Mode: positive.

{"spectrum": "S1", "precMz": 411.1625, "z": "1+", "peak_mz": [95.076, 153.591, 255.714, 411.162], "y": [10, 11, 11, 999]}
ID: Ion formula C18H28NaO9+; adduct and structure open. Another ion of the same compound would help confirm this. Retention 12.0 min.

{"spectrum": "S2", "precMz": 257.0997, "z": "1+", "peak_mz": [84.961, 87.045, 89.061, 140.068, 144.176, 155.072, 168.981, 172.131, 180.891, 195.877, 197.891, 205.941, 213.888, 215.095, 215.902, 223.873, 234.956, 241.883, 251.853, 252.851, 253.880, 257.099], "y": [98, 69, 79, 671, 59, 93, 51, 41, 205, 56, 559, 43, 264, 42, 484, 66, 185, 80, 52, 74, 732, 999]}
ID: Best ion formula, uncertain: C10H18NaO6+. Another ion of the same compound would help confirm this. Some main peaks are unassigned, so the spectrum may be mixed. Retention 12.0 min.

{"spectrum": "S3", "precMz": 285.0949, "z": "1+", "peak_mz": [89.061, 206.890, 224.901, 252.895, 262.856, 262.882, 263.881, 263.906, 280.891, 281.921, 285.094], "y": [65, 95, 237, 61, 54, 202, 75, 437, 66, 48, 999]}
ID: Best ion formula, uncertain: C11H18NaO7+. Another ion of the same compound would help confirm this. Retention 12.0 min.

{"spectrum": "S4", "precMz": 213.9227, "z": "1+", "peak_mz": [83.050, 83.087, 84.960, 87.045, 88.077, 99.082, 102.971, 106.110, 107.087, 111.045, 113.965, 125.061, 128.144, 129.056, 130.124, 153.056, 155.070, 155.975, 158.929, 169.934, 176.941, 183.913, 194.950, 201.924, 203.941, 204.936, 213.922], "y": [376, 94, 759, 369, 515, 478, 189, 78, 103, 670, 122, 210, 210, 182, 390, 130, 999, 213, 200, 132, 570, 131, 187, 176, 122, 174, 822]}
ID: Probably not a sample metabolite as such: iron adduct ion, FeC5H3N2O2Cl+. Estimated probability 0.87. Retention 11.9 min.

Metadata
Source: Homo sapiens
MS platform: Q Exactive
Study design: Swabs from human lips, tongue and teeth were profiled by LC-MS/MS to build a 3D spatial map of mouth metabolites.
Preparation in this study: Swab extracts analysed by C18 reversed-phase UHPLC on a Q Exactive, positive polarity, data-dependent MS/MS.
Material: mouth swab
Method: C18 RP-UHPLC, Q Exactive, positive mode
Title: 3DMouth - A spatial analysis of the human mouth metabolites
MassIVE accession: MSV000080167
